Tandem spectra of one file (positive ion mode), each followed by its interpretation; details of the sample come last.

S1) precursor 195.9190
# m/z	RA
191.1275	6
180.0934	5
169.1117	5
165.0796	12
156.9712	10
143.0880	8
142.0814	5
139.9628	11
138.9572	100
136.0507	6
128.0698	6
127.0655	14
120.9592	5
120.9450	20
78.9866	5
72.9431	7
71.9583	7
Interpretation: Likely inorganic or metal-containing ion. This scan alone may not settle the call. Confidence 0.70. RT 3.8 min.

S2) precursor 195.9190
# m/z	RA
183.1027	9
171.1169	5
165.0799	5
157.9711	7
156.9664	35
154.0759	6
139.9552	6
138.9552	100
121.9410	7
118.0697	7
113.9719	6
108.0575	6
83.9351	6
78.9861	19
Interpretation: Likely inorganic or metal-containing ion. Confidence 0.80. RT 4.1 min.

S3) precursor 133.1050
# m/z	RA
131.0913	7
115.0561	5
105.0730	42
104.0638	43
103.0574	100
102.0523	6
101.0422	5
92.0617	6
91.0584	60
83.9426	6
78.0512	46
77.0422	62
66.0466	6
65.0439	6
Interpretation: Best ion formula, uncertain: C7H17S+. This scan alone may not settle the call. Confidence 0.84. RT 8.2 min.
Chance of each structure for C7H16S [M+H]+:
17% 1-ethyl-1-methylthiolane, CCS1(C)CCCC1
3% 1,1-dimethylthiane, CS1(C)CCCCC1
80% not listed
Assigned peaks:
77.0422 = C3H9S+ loss of C4H8
91.0584 = C4H11S+ loss of C3H6
103.0574 = C5H11S+ loss of C2H6
105.0730 = C5H13S+ loss of C2H4

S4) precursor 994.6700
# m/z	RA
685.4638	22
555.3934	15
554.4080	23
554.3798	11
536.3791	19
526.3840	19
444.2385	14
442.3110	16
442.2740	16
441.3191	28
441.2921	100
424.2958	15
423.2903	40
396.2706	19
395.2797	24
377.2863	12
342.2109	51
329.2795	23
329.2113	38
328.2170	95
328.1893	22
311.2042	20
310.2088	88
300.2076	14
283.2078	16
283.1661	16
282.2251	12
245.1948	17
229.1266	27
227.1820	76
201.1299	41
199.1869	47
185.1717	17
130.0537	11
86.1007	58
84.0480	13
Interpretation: Best ion formula, uncertain: C49H88N9O12+. Confidence 0.51. RT 8.9 min.
Assigned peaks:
282.2251 = C9H28N7O3+
300.2076 = C18H26N3O+
311.2042 = C10H27N6O5+
329.2113 = C21H29O3+
329.2795 = C18H37N2O3+
377.2863 = C16H37N6O4+
423.2903 = C28H39O3+
555.3934 = C32H51N4O4+

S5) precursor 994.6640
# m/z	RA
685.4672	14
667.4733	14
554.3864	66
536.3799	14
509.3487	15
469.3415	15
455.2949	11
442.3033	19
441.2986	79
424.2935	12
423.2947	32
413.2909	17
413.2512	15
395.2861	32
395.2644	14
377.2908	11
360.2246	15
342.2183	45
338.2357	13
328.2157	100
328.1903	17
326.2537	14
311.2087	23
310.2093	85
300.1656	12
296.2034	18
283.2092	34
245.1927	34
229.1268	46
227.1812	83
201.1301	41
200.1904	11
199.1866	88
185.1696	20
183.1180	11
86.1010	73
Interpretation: Best ion formula, uncertain: C49H88N9O12+. Confidence 0.51. RT 9.5 min.
Assigned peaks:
283.2092 = C9H27N6O4+
296.2034 = C9H26N7O4+
311.2087 = C15H27N4O3+
328.1903 = C20H26NO3+
328.2157 = C20H28N2O2+•
338.2357 = C22H30N2O+•
342.2183 = C20H28N3O2+

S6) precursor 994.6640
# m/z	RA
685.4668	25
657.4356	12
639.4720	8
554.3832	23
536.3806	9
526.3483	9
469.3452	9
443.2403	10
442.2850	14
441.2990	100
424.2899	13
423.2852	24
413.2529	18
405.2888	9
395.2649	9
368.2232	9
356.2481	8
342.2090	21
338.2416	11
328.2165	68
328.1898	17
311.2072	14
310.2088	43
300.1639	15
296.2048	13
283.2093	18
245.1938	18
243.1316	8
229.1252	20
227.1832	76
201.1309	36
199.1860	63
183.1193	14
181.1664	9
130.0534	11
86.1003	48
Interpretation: Best ion formula, uncertain: C49H88N9O12+. Confidence 0.51. RT 9.5 min.
Assigned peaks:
130.0534 = C8H6N2+•
283.2093 = C9H27N6O4+
296.2048 = C9H26N7O4+
328.1898 = C20H26NO3+
338.2416 = C14H28N9O+
342.2090 = C10H28N7O6+
368.2232 = C23H30NO3+

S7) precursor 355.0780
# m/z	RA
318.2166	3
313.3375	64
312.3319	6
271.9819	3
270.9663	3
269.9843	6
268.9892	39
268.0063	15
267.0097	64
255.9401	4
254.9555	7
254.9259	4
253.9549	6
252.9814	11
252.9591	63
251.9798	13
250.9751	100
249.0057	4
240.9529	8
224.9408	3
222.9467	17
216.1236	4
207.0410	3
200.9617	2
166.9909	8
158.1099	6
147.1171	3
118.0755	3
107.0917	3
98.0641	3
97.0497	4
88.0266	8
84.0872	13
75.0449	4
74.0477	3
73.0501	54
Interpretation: Likely inorganic or metal-containing ion. This scan alone may not settle the call. Confidence 0.72. RT 13.3 min.

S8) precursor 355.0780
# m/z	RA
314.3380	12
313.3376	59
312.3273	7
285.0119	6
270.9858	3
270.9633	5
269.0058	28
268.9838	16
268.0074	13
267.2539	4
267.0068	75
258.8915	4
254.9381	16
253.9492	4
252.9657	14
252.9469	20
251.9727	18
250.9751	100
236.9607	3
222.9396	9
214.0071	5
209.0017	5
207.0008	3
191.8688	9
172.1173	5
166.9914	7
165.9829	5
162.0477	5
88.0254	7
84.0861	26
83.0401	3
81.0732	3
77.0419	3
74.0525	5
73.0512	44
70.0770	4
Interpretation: Likely inorganic or metal-containing ion. This scan alone may not settle the call. Confidence 0.73. RT 13.3 min.

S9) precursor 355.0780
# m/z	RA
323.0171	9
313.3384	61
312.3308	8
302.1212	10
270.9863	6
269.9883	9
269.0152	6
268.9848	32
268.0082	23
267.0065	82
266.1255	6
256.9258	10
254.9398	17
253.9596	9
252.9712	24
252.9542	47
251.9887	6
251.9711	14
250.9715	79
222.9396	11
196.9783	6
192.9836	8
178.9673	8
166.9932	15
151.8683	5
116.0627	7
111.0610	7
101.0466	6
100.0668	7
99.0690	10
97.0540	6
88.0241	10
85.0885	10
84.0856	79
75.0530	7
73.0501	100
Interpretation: Likely inorganic or metal-containing ion. This scan alone may not settle the call. Confidence 0.73. RT 13.3 min.

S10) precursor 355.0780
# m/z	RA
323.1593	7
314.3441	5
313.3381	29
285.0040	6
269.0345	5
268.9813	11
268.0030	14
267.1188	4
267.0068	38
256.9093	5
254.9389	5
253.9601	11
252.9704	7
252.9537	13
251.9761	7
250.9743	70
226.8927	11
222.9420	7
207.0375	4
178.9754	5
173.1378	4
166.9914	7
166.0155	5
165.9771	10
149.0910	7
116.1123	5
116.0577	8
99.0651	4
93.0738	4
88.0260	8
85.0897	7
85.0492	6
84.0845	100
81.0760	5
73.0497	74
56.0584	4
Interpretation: Likely inorganic or metal-containing ion. This scan alone may not settle the call. Confidence 0.73. RT 13.3 min.

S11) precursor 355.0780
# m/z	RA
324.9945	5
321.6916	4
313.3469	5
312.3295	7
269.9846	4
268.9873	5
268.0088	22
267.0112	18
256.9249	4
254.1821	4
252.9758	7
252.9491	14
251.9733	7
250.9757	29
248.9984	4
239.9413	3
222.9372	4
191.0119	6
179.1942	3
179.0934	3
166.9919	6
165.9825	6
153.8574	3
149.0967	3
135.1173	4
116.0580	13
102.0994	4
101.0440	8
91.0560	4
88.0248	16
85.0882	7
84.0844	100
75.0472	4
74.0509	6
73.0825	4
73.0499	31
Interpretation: Likely inorganic or metal-containing ion. This scan alone may not settle the call. Confidence 0.70. RT 13.3 min.

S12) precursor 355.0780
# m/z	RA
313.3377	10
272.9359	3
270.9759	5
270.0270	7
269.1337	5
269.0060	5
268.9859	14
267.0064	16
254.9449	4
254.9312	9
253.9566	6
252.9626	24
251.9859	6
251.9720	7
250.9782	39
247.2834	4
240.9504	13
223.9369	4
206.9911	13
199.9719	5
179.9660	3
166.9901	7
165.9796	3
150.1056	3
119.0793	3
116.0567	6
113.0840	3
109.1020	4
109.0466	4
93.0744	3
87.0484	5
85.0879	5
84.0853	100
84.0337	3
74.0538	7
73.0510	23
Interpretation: Likely inorganic or metal-containing ion. This scan alone may not settle the call. Confidence 0.66. RT 13.3 min.

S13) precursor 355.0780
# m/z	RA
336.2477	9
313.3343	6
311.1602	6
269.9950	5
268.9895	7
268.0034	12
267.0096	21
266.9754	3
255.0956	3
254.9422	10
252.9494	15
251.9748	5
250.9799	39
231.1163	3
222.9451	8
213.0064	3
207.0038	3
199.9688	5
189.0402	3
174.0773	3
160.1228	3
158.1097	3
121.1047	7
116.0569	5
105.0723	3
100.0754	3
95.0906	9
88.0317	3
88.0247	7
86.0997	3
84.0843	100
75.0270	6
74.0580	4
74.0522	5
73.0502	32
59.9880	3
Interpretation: Likely inorganic or metal-containing ion. This scan alone may not settle the call. Confidence 0.66. RT 13.4 min.

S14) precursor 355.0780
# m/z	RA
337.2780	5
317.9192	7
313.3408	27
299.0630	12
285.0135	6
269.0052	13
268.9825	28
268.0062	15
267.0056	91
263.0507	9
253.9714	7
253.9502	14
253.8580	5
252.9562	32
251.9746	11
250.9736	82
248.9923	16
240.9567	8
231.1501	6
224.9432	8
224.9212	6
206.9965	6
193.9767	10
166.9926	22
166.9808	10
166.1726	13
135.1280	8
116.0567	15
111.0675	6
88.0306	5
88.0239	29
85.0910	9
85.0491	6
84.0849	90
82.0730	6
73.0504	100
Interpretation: Likely inorganic or metal-containing ion. This scan alone may not settle the call. Confidence 0.70. RT 13.4 min.

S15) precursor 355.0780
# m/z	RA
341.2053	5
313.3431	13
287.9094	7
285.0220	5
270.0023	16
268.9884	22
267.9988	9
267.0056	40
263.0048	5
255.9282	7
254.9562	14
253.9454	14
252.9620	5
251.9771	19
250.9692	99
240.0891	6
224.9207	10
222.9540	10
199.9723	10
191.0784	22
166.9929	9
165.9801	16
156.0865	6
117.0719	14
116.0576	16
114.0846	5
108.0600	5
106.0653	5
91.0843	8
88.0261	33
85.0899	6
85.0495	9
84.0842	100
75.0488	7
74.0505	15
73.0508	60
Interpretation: Likely inorganic or metal-containing ion. This scan alone may not settle the call. Confidence 0.66. RT 13.4 min.

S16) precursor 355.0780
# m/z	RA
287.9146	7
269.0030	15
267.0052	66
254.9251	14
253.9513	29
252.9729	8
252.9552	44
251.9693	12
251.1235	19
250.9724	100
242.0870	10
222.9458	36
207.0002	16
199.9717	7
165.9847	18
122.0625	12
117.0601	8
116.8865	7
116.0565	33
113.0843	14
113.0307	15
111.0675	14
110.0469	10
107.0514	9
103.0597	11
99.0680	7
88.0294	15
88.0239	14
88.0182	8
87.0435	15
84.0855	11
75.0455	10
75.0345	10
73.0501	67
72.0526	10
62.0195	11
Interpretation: Likely inorganic or metal-containing ion. This scan alone may not settle the call. Confidence 0.71. RT 13.4 min.

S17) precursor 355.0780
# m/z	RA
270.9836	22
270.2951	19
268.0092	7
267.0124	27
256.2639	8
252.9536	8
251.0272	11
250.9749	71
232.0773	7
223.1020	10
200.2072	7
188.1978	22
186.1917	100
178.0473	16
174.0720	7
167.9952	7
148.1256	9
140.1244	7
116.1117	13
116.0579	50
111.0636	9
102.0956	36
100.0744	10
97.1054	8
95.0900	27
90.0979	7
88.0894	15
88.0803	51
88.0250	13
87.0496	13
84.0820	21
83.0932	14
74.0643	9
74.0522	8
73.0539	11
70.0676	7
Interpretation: Likely inorganic or metal-containing ion. This scan alone may not settle the call. Confidence 0.69. RT 13.4 min.

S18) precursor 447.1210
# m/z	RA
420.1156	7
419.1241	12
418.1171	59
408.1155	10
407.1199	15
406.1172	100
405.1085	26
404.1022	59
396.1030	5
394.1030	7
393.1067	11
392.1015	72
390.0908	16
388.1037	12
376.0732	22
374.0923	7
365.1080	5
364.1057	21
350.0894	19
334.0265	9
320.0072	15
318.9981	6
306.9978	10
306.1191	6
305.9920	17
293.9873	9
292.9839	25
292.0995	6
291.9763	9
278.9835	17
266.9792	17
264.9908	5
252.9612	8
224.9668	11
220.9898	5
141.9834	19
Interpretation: Likely iron adduct ion: FeC17H31N2O6S+. Confidence 0.58. RT 15.5 min.
